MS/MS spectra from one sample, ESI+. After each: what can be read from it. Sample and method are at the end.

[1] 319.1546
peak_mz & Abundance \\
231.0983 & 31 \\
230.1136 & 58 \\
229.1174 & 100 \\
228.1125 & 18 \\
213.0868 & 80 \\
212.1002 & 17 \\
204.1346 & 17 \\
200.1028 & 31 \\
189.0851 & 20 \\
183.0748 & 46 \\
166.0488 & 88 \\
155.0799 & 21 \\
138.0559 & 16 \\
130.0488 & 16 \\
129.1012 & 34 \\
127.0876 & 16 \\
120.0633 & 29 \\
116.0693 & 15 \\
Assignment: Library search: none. No formula scored well. Small ions: 116.0693 C5H10NO2+. Retention time: 1.0 min.

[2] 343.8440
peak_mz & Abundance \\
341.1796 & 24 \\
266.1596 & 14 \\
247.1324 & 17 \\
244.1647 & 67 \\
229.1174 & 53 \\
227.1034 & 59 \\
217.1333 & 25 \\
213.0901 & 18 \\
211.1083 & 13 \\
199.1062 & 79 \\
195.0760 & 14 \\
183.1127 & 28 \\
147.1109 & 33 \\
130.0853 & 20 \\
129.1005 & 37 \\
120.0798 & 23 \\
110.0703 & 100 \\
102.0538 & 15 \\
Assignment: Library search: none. No formula scored well. Small ions: 120.0798 C8H10N+, 110.0703 C5H8N3+, 102.0538 C4H8NO2+. Retention time: 2.7 min.

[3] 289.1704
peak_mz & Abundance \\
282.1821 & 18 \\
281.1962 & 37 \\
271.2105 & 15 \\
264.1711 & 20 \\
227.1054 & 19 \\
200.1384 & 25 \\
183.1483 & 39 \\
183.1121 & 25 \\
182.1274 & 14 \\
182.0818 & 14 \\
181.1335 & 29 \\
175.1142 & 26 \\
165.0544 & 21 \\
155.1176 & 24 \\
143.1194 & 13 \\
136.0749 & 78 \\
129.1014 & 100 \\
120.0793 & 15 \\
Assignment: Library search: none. No formula scored well. Small ions: 155.1176 C8H15N2O+, 129.1014 C6H13N2O+. Retention time: 3.7 min.

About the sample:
Organism: Staphylococcus aureus
Mass spectrometer: maXis
Extract: methanol-water (4:1)
Time: day 11
Strain: JE2
Material: culture supernatant
Treatment: monoculture
Medium: BHI broth, anaerobic
Data set: C.acnes and S.aureus BHI coculture
Repository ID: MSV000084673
